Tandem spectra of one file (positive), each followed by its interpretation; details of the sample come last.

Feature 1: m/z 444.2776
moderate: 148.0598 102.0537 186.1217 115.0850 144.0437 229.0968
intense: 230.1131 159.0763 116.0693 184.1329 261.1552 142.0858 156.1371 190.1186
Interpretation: By mass alone: 116.0693 C5H10NO2+, 115.0850 C5H11N2O+, 102.0537 C4H8NO2+. Observed at 327 s.

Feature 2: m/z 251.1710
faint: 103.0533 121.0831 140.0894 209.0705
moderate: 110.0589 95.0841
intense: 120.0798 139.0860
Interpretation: Candidate ion formulas, none certain: C14H23N2O2+, score 0.18. Observed at 412 s.

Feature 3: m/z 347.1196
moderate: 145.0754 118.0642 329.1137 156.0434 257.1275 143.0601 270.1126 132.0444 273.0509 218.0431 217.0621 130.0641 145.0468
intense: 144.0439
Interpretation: Reads as calcium adduct ion (CaC17H25NO2S+). Estimated probability 0.51. Observed at 401 s.

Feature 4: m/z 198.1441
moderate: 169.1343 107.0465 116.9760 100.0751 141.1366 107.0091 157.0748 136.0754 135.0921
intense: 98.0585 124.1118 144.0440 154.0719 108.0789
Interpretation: By mass alone: 141.1366 C8H17N2+. Observed at 414 s.

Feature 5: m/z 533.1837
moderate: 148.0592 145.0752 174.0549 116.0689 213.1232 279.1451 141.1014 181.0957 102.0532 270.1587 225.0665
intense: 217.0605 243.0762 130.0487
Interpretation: By mass alone: 116.0689 C5H10NO2+, 102.0532 C4H8NO2+. Observed at 327 s.

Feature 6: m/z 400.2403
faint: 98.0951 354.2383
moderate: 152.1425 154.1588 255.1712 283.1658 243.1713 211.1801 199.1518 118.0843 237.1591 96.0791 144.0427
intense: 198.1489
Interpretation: Candidate ion formulas, none certain: C19H34N3O6+, score 0.57. Top candidate: [M+H]+ of C19H33N3O6. Assuming C19H34N3O6+: peaks explained: 354.2383 C18H32N3O4+, 237.1591 C13H21N2O2+, 211.1801 C12H23N2O+, 198.1489 C11H20NO2+, 154.1588 C10H20N+, 152.1425 C10H18N+, 144.0427 C9H6NO+, 118.0843 C5H12NO2+, 98.0951 C6H12N+, 96.0791 C6H10N+. Observed at 426 s.

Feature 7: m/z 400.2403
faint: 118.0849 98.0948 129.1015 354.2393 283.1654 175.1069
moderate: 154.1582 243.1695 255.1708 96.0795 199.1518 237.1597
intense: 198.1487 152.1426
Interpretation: By mass alone: 154.1582 C10H20N+, 118.0849 C5H12NO2+, 98.0948 C6H12N+. Candidate ion formulas, none certain: C19H34N3O6+, score 0.12. Observed at 424 s.

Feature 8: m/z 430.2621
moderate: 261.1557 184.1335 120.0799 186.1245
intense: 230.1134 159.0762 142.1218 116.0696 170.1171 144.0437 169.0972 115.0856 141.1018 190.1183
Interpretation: By mass alone: 116.0696 C5H10NO2+, 115.0856 C5H11N2O+. Observed at 298 s.

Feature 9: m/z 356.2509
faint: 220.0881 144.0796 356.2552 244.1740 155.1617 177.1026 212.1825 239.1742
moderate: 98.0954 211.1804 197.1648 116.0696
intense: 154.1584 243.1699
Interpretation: Likely formula C18H33N3O4 ([M+H]+, ion C18H34N3O4+). A better scan would help confirm this. Estimated probability 0.74. Observed at 345 s.
Peak assignments: m/z 356.2552 C18H34N3O4+ precursor; m/z 243.1699 C12H23N2O3+; m/z 239.1742 C13H23N2O2+; m/z 211.1804 C12H23N2O+; m/z 197.1648 C11H21N2O+; m/z 177.1026 C10H13N2O+; m/z 154.1584 C10H20N+; m/z 144.0796 C10H10N+; m/z 116.0696 C5H10NO2+; m/z 98.0954 C6H12N+

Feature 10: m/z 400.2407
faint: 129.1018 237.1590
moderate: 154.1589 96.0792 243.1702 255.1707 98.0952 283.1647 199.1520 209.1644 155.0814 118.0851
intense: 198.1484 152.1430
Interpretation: Candidate ion formulas, none certain: C19H34N3O6+, score 0.66. Top candidate: [M+H]+ of C19H33N3O6. Assuming C19H34N3O6+: fragments: 283.1647 C14H23N2O4+, 237.1590 C13H21N2O2+, 209.1644 C12H21N2O+, 198.1484 C11H20NO2+, 155.0814 C7H11N2O2+, 154.1589 C10H20N+, 152.1430 C10H18N+, 129.1018 C6H13N2O+, 118.0851 C5H12NO2+, 98.0952 C6H12N+, 96.0792 C6H10N+. Observed at 422 s.

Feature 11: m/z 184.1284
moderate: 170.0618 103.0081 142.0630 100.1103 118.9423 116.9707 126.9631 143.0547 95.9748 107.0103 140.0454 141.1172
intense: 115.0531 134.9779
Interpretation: By mass alone: 100.1103 C6H14N+. Observed at 397 s.

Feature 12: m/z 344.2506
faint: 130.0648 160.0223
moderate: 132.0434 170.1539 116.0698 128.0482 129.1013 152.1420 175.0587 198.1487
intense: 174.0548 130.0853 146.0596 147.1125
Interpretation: Likely formula C17H33N3O4 ([M+H]+, ion C17H34N3O4+). Estimated probability 0.73. Observed at 291 s.
Peak assignments: m/z 198.1487 C11H20NO2+; m/z 174.0548 C10H8NO2+; m/z 170.1539 C10H20NO+; m/z 152.1420 C10H18N+; m/z 147.1125 C6H15N2O2+; m/z 146.0596 C9H8NO+; m/z 132.0434 C8H6NO+; m/z 130.0853 C6H12NO2+; m/z 130.0648 C9H8N+; m/z 129.1013 C6H13N2O+; m/z 128.0482 C9H6N+; m/z 116.0698 C5H10NO2+

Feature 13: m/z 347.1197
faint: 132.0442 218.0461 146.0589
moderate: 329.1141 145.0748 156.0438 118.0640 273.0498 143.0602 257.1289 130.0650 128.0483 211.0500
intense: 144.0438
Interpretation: Reads as calcium adduct ion (CaC17H25NO2S+). Estimated probability 0.51. Observed at 379 s.

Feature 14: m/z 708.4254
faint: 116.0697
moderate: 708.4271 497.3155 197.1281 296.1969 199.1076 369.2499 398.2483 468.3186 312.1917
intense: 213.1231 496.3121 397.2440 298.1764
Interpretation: Likely CC(C)C(NC(=O)C(NC(=O)C1CCCN1C(=O)C(N)C(C)O)C(C)C)C(=O)NC(C(=O)N1CCCC1C(=O)N1CCCC1C(=O)O)C(C)C or a close isomer (C34H57N7O9, [M+H]+). Likely class: Polypeptides. Estimated probability 0.79. Observed at 296 s.
Peak assignments: m/z 708.4271 C34H58N7O9+ precursor; m/z 213.1231 C10H17N2O3+; m/z 199.1076 C9H15N2O3+; m/z 197.1281 C10H17N2O2+; m/z 116.0697 C5H10NO2+
Candidates for C34H57N7O9 [M+H]+, with the chance of each: CC(C)C(NC(=O)C(NC(=O)C1CCCN1C(=O)C(N)C(C)O)C(C)C)C(=O)NC(C(=O)N1CCCC1C(=O)N1CCCC1C(=O)O)C(C)C: 0.79; none of these: 0.21

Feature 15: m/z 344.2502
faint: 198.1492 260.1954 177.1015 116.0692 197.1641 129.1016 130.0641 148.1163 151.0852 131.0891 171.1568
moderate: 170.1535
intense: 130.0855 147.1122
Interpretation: Likely formula C17H33N3O4 ([M+H]+, ion C17H34N3O4+). Estimated probability 0.75. Observed at 304 s.
Peak assignments: m/z 260.1954 C12H26N3O3+ loss of C5H8O; m/z 198.1492 C11H20NO2+; m/z 197.1641 C11H21N2O+; m/z 177.1015 C10H13N2O+; m/z 170.1535 C10H20NO+; m/z 151.0852 C8H11N2O+; m/z 147.1122 C6H15N2O2+; m/z 130.0855 C6H12NO2+; m/z 130.0641 C9H8N+; m/z 129.1016 C6H13N2O+; m/z 116.0692 C5H10NO2+

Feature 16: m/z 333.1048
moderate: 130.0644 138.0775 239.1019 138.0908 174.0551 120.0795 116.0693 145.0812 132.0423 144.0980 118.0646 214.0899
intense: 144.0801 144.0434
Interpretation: By mass alone: 116.0693 C5H10NO2+. Observed at 344 s.

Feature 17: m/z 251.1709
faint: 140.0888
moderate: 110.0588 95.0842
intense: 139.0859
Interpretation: Candidate ion formulas, none certain: C14H23N2O2+, score 0.20. Observed at 408 s.

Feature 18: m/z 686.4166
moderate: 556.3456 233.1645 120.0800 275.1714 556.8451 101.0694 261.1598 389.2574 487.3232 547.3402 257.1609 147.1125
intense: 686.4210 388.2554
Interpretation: By mass alone: 101.0694 C4H9N2O+. Observed at 398 s.

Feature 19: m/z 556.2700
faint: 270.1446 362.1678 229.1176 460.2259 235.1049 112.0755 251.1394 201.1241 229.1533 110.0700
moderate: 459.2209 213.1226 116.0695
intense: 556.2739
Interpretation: Likely formula C26H39N5O7 ([M+Na]+, ion C26H39N5NaO7+). Estimated probability 0.76. Observed at 295 s.
Peak assignments: m/z 556.2739 C26H39N5NaO7+ precursor; m/z 116.0695 C5H10NO2+; m/z 112.0755 C6H10NO+

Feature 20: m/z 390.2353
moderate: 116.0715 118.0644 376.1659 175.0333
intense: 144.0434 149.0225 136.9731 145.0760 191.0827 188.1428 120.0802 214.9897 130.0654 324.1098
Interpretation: Ion formula probably C21H32N3O4+. A better scan would help confirm this. Estimated probability 0.75. Observed at 399 s.
Peak assignments: m/z 191.0827 C15H11+; m/z 188.1428 C13H18N+; m/z 149.0225 C8H5O3+; m/z 145.0760 C9H9N2+; m/z 144.0434 C9H6NO+; m/z 130.0654 C9H8N+; m/z 118.0644 C8H8N+; m/z 116.0715 C5H10NO2+

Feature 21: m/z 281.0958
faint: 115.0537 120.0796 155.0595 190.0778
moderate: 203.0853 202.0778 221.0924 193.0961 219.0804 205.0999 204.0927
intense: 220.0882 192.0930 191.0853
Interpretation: Reads as calcium adduct ion (CaC14H22OCl+). Estimated probability 0.53. Observed at 394 s.

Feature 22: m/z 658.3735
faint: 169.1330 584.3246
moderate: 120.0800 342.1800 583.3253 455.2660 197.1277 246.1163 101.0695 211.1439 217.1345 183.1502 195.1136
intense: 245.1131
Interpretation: By mass alone: 101.0695 C4H9N2O+. Observed at 407 s.

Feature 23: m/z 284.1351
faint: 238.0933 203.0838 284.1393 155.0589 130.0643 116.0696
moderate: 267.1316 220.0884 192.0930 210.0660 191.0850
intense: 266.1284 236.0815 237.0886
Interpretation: Reads as calcium adduct ion (CaC13H26NOS+). Estimated probability 0.68. Observed at 290 s.

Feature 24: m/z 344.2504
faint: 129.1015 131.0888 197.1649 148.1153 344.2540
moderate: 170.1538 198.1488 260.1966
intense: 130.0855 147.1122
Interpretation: Likely formula C17H33N3O4 ([M+H]+, ion C17H34N3O4+). Estimated probability 0.76. Observed at 307 s.
Peak assignments: m/z 344.2540 C17H34N3O4+ precursor; m/z 198.1488 C11H20NO2+; m/z 197.1649 C11H21N2O+; m/z 170.1538 C10H20NO+; m/z 147.1122 C6H15N2O2+; m/z 130.0855 C6H12NO2+; m/z 129.1015 C6H13N2O+

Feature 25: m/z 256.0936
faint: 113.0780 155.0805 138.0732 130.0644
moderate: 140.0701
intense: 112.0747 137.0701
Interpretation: Not annotated. Observed at 348 s.

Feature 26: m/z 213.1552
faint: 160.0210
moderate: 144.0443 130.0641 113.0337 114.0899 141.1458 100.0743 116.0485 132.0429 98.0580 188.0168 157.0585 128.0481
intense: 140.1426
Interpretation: Likely formula C11H20N2O2 ([M+H]+, ion C11H21N2O2+). Estimated probability 0.73. Observed at 303 s.
Peak assignments: m/z 140.1426 C9H18N+ loss of C2H3NO2; m/z 116.0485 C8H6N+ loss of C3H15NO2; m/z 114.0899 C6H12NO+ loss of C5H9NO; m/z 113.0337 C4H5N2O2+; m/z 100.0743 C5H10NO+; m/z 98.0580 C5H8NO+

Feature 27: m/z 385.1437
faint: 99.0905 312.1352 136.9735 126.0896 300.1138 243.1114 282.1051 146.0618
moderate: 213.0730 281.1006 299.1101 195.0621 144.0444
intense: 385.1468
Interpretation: Likely CC(O)CC(=O)OC(C)CC(=O)OC(C)CC(=O)OC(C)CC(=O)O (C16H26O9, [M+Na]+). Likely class: Carboxylic acids and derivatives. Estimated probability 0.74. Observed at 370 s.
Candidates for C16H26O9 [M+Na]+, with the chance of each: CC(O)CC(=O)OC(C)CC(=O)OC(C)CC(=O)OC(C)CC(=O)O: 0.74; none of these: 0.26

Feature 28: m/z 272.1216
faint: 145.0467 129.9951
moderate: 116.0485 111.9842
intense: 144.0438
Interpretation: Candidate ion formulas, none certain: C11H18N3O5+, score 0.23. Observed at 413 s.

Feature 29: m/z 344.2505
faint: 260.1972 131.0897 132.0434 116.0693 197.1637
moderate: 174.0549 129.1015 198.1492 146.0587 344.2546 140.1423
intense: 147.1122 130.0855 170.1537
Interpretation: Likely formula C17H33N3O4 ([M+H]+, ion C17H34N3O4+). Estimated probability 0.77. Observed at 297 s.
Peak assignments: m/z 344.2546 C17H34N3O4+ precursor; m/z 198.1492 C11H20NO2+; m/z 197.1637 C11H21N2O+; m/z 174.0549 C10H8NO2+; m/z 170.1537 C10H20NO+; m/z 147.1122 C6H15N2O2+; m/z 146.0587 C9H8NO+; m/z 140.1423 C9H18N+; m/z 132.0434 C8H6NO+; m/z 130.0855 C6H12NO2+; m/z 129.1015 C6H13N2O+; m/z 116.0693 C5H10NO2+

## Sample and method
Species: Photorhabdus or Xenorhabdus
Acquired on: impact
Preparation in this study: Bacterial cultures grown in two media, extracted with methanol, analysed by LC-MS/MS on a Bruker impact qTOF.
Method: Bruker impact qTOF LC-MS/MS
Material: bacterial culture extract
Extract: methanol
Dataset: PhotoXeno Thai screen
Tags: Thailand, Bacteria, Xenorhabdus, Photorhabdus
